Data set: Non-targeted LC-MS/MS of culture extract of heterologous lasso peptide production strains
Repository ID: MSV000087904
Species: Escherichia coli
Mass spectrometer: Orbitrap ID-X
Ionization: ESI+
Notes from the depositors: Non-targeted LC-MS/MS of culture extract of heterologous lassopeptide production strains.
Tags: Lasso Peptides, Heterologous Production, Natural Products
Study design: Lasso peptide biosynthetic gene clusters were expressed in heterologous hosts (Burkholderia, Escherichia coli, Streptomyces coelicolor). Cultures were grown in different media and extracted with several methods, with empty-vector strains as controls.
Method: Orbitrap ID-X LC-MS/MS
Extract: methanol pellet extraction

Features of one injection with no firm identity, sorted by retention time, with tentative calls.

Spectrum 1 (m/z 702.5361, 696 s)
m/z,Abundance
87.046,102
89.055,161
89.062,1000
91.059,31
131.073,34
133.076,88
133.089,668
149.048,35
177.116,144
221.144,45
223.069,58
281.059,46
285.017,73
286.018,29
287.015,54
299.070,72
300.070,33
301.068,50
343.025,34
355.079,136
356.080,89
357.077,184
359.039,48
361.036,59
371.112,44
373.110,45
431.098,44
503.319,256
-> Ion formula probably C35H76NO12+. Some main peaks are unassigned, so the spectrum may be mixed.

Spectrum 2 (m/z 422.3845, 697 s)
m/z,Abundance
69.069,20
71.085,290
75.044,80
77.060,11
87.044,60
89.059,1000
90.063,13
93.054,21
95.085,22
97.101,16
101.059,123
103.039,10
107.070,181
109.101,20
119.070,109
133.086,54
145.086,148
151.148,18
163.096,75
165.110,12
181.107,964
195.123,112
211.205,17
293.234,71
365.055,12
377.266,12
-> Ion formula probably C23H52NO5+.
Annotated peaks: 195.123 = C8H19O5+; 181.107 = C7H17O5+; 163.096 = C7H15O4+; 145.086 = C7H13O3+; 119.070 = C5H11O3+; 107.070 = C4H11O3+; 101.059 = C5H9O2+; 87.044 = C4H7O2+; 75.044 = C3H7O2+; 71.085 = C5H11+

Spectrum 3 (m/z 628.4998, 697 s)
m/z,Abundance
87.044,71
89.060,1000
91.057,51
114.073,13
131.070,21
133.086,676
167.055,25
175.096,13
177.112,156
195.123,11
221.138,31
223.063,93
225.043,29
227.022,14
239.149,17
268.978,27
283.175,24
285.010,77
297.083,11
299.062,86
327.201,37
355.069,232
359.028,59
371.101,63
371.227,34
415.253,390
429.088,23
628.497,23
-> Tentatively CCCCCCCCCCCCCCOCCOCCOCCOCCOCCOCCOCCOCCOCCO or a related isomer (C32H66O10, [M+NH4]+). Likely class: Organooxygen compounds. This scan alone may not settle the call.
Structure candidates for C32H66O10 [M+NH4]+, most likely first: CCCCCCCCCCCCCCOCCOCCOCCOCCOCCOCCOCCOCCOCCO, p=0.60; other, p=0.40
Annotated peaks: 628.497 = C32H70NO10+ (precursor); 415.253 = C18H39O10+; 177.112 = C8H17O4+; 89.060 = C4H9O2+; 87.044 = C4H7O2+

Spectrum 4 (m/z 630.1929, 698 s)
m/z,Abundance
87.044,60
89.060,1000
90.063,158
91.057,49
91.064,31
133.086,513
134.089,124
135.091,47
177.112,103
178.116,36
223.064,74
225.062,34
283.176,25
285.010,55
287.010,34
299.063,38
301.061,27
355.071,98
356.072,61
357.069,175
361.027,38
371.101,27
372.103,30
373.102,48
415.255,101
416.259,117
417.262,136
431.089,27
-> Small ions: 89.060 C4H9O2+, 87.044 C4H7O2+. Often a marker: 89.060 (polyethylene glycol unit); isomers are possible. No formula scored well. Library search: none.

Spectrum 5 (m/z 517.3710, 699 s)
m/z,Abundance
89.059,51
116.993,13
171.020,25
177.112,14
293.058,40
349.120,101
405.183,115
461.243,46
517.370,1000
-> Ion formula C26H54NaO8+; adduct and structure open. Another ion of the same compound would help confirm this.

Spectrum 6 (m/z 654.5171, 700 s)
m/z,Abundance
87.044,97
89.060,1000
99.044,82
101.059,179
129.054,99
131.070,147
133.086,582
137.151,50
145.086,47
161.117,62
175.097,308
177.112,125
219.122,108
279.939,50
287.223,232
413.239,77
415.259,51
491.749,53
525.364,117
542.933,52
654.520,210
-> C34H72NO10+; most likely C34H68O10 as [M+NH4]+. No structure assigned.
Annotated peaks: 654.520 = C34H72NO10+ (precursor); 525.364 = C26H53O10+ (loss of C8H19N); 219.122 = C10H19O5+; 175.097 = C8H15O4+; 161.117 = C8H17O3+; 145.086 = C7H13O3+; 131.070 = C6H11O3+; 129.054 = C6H9O3+; 101.059 = C5H9O2+; 99.044 = C5H7O2+; 87.044 = C4H7O2+

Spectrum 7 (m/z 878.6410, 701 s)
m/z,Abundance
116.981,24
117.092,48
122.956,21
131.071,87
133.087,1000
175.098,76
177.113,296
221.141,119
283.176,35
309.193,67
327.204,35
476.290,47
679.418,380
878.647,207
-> C43H92NO16+; most likely C43H88O16 as [M+NH4]+. No structure assigned. This scan alone may not settle the call.
Structure candidates for C43H88O16 [M+NH4]+, most likely first: CCCCCCCCCCCCCOCCOCCOCCOCCOCCOCCOCCOCCOCCOCCOCCOCCOCCOCCOCCO, p=0.29; other, p=0.71
Annotated peaks: 878.647 = C43H92NO16+ (precursor); 221.141 = C13H19NO2+•; 117.092 = C6H13O2+

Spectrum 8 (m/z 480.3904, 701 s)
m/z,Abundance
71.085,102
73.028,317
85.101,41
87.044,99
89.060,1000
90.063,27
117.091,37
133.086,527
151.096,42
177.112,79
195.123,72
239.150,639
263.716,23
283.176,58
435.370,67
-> Ion formula probably C25H54NO7+.
Annotated peaks: 239.150 = C10H23O6+; 195.123 = C8H19O5+; 151.096 = C6H15O4+; 87.044 = C4H7O2+; 85.101 = C6H13+; 73.028 = C3H5O2+; 71.085 = C5H11+

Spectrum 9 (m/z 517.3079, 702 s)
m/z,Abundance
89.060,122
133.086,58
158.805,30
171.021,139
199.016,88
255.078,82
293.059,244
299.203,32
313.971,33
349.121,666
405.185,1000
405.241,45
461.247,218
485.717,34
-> Small ions: 89.060 C4H9O2+. No formula scored well. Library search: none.

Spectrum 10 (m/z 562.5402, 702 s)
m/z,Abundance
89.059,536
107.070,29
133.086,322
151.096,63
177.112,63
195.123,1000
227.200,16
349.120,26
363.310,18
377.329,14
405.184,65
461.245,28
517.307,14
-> Small ions: 151.096 C6H15O4+, 89.059 C4H9O2+. Often a marker: 89.059 (polyethylene glycol unit); isomers are possible. No formula scored well. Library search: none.

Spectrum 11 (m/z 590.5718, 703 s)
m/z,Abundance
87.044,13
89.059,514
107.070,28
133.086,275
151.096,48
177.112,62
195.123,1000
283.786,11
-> Small ions: 89.059 C4H9O2+. Often a marker: 89.059 (polyethylene glycol unit); isomers are possible. No formula scored well. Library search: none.

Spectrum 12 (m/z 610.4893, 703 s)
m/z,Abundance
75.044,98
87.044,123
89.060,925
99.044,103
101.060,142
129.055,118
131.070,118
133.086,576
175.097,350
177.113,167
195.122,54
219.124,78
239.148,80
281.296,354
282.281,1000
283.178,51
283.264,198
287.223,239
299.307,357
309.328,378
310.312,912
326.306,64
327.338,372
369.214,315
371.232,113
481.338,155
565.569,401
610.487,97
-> Ion formula probably C32H68NO9+.

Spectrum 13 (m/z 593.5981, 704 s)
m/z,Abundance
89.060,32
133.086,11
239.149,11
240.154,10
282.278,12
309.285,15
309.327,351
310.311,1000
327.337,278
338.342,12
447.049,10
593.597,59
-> Likely CCCCCCCCCCCCCCCCCC(=O)NCCNC(=O)CCCCCCCCCCCCCCCCC or a close isomer (C38H76N2O2, [M+H]+). Likely class: Fatty Acyls.
Structure candidates for C38H76N2O2 [M+H]+, most likely first: CCCCCCCCCCCCCCCCCC(=O)NCCNC(=O)CCCCCCCCCCCCCCCCC, p=0.75; other, p=0.25
Annotated peaks: 593.597 = C38H77N2O2+ (precursor); 327.337 = C20H43N2O+; 310.311 = C20H40NO+; 309.327 = C20H41N2+

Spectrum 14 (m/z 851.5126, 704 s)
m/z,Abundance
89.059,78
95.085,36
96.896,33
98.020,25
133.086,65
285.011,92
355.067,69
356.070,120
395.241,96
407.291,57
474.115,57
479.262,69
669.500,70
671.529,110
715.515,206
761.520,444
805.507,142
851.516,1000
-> Precursor loses CH2O2 to 805.507. Small ions: 95.085 C7H11+, 89.059 C4H9O2+. Often a marker: 89.059 (polyethylene glycol unit); isomers are possible. No formula scored well. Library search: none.

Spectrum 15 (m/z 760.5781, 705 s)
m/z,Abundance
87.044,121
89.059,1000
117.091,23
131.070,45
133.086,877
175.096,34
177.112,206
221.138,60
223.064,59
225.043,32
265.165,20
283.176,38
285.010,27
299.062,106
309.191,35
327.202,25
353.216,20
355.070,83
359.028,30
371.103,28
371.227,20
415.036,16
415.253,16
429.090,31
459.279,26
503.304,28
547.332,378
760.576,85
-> C38H82NO13+; most likely C38H78O13 as [M+NH4]+. No structure assigned.
Structure candidates for C38H78O13 [M+NH4]+, most likely first: CCCCCCCCCCCCCCOCCOCCOCCOCCOCCOCCOCCOCCOCCOCCOCCOCCO, p=0.36; CCCCCCCCCCCCC(C)OCCOCCOCCOCCOCCOCCOCCOCCOCCOCCOCCOCCO (in silico), p=0.03; other, p=0.61
Annotated peaks: 760.576 = C38H82NO13+ (precursor); 547.332 = C24H51O13+; 221.138 = C10H21O5+; 177.112 = C8H17O4+; 131.070 = C6H11O3+; 89.059 = C4H9O2+; 87.044 = C4H7O2+

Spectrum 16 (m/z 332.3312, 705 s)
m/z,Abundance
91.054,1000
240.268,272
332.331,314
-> Benzyl-dimethyl-tetradecylammonium, CCCCCCCCCCCCCC[N+](C)(C)Cc1ccccc1 or a close isomer (C23H42N, [M]+).
Structure candidates for C23H42N [M]+, most likely first: Benzyl-dimethyl-tetradecylammonium, CCCCCCCCCCCCCC[N+](C)(C)Cc1ccccc1, p=0.97; other, p=0.03
Annotated peaks: 332.331 = C23H42N+ (precursor); 240.268 = C16H34N+ (loss of C7H8); 91.054 = C7H7+

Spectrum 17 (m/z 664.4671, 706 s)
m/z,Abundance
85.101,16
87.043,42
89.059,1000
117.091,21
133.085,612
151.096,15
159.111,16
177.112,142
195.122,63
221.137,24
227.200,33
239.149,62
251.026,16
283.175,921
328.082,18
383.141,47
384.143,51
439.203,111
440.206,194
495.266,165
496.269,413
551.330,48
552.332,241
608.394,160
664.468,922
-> Small ions: 89.059 C4H9O2+. Often a marker: 89.059 (polyethylene glycol unit); isomers are possible. No formula scored well. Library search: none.

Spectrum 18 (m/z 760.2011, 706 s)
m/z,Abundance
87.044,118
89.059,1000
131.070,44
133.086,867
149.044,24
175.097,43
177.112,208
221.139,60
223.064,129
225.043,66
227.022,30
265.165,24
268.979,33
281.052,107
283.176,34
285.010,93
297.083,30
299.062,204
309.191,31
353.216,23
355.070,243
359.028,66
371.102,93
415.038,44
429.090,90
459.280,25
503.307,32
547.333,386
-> Small ions: 89.059 C4H9O2+, 87.044 C4H7O2+. Often a marker: 89.059 (polyethylene glycol unit); isomers are possible. No formula scored well. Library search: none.

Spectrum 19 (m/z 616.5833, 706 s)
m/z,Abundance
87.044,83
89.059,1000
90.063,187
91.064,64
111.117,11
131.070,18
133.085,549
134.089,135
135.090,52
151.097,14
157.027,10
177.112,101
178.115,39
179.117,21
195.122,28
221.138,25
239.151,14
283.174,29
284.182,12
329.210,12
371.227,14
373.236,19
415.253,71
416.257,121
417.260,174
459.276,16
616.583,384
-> Small ions: 89.059 C4H9O2+, 87.044 C4H7O2+. Often a marker: 89.059 (polyethylene glycol unit); isomers are possible. No formula scored well. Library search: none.
